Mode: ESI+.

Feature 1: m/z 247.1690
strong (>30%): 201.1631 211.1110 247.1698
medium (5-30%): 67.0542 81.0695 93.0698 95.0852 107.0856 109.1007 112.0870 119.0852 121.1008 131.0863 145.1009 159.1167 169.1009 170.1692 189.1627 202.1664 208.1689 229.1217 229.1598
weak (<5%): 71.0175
Assigned ions: 201.1631 C15H21+, 169.1009 C13H13+. Ion C16H23O2+, likely [M+H]+ of C16H22O2; structure open. Observed at 10.4 min.

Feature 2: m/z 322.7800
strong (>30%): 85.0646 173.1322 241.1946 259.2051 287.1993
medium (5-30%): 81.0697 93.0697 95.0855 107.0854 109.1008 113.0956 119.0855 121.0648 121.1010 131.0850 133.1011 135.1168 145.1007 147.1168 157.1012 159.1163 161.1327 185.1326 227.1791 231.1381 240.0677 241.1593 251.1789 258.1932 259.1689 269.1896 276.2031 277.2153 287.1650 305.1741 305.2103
By mass alone: 109.1008 C8H13+, 95.0855 C7H11+, 85.0646 C5H9O+. Observed at 10.4 min.

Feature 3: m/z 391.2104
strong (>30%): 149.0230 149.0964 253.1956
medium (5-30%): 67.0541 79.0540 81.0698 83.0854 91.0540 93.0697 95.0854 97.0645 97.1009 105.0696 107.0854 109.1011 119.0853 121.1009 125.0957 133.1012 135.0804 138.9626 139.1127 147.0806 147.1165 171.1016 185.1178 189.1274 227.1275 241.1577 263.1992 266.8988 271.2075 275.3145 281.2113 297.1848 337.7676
Ion C22H31O6+, likely [M+H]+ of C22H30O6; structure open. Observed at 10.4 min.
Ranked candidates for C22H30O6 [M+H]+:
  C=C1C(=O)C23CC1CCC2C1(COC3=O)C(OC(C)=O)CCC(C)(C)C1CO (0.29)
  CC(=O)OC1CCC2(C)C(CCC3=CC(=O)OC3O)=C(C)C(=O)CC2C1(C)C (0.05)
  not listed (0.66)

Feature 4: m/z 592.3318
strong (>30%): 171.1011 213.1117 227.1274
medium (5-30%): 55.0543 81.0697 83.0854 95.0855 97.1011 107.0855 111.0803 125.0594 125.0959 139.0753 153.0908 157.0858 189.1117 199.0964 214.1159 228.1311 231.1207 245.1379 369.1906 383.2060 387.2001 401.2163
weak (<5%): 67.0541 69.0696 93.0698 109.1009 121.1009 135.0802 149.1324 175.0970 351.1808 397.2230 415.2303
Fragments: 227.1274 C12H19O4+, 213.1117 C11H17O4+, 171.1011 C9H15O3+. Tentative composition C28H50NO12+. Observed at 10.3 min.

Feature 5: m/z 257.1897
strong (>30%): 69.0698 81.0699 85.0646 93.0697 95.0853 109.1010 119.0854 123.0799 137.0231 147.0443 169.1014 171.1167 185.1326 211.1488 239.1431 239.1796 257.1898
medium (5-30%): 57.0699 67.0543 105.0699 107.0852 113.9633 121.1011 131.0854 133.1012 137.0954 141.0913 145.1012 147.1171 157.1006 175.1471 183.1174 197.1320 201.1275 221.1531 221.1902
Fragment formulas: 95.0853 C7H11+, 85.0646 C5H9O+. Tentative composition C18H25O+. Observed at 10.4 min.

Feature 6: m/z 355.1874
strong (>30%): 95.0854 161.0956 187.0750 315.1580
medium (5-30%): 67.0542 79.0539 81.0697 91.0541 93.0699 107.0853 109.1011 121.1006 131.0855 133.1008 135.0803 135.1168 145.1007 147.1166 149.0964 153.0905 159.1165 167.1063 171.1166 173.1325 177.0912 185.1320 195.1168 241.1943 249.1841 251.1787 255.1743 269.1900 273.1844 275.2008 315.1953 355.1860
Assigned ions: 187.0750 C12H11O2+, 161.0956 C11H13O+, 95.0854 C7H11+. Tentative composition C20H28NaO4+. Observed at 10.3 min.

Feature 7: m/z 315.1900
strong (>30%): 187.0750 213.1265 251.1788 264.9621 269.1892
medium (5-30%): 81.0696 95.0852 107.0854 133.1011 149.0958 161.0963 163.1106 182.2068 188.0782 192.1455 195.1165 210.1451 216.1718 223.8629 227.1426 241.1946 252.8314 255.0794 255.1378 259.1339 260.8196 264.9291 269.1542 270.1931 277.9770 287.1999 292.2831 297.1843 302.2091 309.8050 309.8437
By mass alone: 149.0958 C10H13O+, 133.1011 C10H13+, 81.0696 C6H9+. Observed at 10.3 min.

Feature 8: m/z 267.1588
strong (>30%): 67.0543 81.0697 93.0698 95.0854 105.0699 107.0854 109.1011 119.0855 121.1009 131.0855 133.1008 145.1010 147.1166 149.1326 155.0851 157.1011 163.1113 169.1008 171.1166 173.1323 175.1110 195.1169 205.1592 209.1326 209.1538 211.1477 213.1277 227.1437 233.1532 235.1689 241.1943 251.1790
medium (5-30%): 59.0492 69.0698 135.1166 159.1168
Fragment formulas: 209.1538 C13H21O2+, 95.0854 C7H11+. Ion C15H23O4+, likely [M+H]+ of C15H22O4; structure open. Observed at 10.3 min.

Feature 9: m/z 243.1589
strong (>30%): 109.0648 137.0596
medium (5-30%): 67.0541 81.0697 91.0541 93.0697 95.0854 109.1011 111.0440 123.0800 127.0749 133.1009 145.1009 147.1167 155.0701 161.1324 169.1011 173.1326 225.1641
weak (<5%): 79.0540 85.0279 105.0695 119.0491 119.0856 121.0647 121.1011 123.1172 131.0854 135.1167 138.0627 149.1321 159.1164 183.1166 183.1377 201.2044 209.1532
Assigned ions: 155.0701 C8H11O3+, 109.0648 C7H9O+, 81.0697 C6H9+. Ion C13H23O4+, likely [M+H]+ of C13H22O4; structure open. Observed at 10.4 min.

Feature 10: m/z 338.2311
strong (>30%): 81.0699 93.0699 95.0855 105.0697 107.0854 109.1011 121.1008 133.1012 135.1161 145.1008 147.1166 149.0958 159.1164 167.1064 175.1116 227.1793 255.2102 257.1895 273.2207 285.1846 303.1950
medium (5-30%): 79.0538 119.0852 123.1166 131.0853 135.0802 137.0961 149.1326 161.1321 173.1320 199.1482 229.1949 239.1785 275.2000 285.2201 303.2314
Tentative composition C19H32NO4+. Observed at 10.4 min.

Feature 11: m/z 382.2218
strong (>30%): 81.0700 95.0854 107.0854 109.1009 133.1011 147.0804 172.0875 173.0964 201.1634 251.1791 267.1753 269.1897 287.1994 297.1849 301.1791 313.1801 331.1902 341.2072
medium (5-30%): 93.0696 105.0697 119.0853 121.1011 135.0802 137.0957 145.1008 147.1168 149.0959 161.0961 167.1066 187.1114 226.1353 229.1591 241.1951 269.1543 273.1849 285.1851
Main product ions: 269.1897 C19H25O+, 251.1791 C19H23+, 201.1634 C15H21+, 133.1011 C10H13+, 107.0854 C8H11+, 95.0854 C7H11+. Tentative composition C20H32NO6+. Observed at 10.4 min.

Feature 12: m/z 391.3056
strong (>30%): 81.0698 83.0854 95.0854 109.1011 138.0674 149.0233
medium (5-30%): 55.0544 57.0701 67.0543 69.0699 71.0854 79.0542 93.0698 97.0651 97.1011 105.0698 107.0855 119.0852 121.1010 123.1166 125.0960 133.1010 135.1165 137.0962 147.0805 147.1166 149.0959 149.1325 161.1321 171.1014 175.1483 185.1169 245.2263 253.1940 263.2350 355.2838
By mass alone: 109.1011 C8H13+, 95.0854 C7H11+, 81.0698 C6H9+. Observed at 10.4 min.

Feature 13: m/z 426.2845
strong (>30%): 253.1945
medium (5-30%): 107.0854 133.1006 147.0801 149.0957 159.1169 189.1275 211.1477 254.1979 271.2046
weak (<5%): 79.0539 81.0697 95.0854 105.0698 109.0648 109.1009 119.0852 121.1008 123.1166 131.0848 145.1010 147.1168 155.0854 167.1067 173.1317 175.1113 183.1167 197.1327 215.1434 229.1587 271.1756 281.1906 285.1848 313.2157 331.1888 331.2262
Assigned ions: 211.1477 C16H19+, 107.0854 C8H11+. Ion C23H40NO6+, likely [M+NH4]+ of C23H36O6; structure open. Much of the strong signal is not assigned to this ion. Observed at 10.4 min.

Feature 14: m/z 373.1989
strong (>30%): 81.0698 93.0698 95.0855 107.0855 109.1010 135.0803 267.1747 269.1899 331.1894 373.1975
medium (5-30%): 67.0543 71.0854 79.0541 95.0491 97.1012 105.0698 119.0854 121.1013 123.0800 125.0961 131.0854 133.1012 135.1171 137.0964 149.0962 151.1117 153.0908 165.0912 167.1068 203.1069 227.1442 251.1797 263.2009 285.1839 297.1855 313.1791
Neutral losses: C2H2O to 331.1894. By mass alone: 109.1010 C8H13+, 95.0855 C7H11+, 81.0698 C6H9+. Observed at 10.3 min.

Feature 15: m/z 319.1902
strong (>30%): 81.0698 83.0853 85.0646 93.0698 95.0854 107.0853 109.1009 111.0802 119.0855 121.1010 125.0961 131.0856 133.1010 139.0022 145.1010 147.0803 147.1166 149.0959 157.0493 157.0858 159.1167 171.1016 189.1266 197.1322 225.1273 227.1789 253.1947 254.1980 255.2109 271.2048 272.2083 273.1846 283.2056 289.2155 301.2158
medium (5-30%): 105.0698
Fragments: 157.0493 C7H9O4+, 95.0854 C7H11+. Tentative composition C19H27O4+. Observed at 10.4 min.

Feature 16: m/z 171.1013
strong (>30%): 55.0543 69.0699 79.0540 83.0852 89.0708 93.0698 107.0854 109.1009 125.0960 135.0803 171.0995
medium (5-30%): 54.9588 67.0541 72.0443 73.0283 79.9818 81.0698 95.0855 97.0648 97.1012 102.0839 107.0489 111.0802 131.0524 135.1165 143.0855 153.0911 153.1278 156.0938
Fragment formulas: 125.0960 C8H13O+, 109.1009 C8H13+, 107.0854 C8H11+, 93.0698 C7H9+, 79.0540 C6H7+, 69.0699 C5H9+. Ion C9H15O3+, likely [M+H]+ of C9H14O3; structure open. Observed at 10.3 min.

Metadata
Organisms in the study include: Bacteria, Fungi
Mass spectrometer: Q Exactive Plus
Study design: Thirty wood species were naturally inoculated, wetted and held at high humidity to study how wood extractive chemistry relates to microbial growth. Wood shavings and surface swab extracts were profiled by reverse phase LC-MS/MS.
Material: wood shavings extract
Method: reverse phase LC-MS/MS, Q Exactive Plus
Extract: 50% methanol soak
Title: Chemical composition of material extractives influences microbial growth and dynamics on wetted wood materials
Keywords: metabolomics, built environment, wood
MassIVE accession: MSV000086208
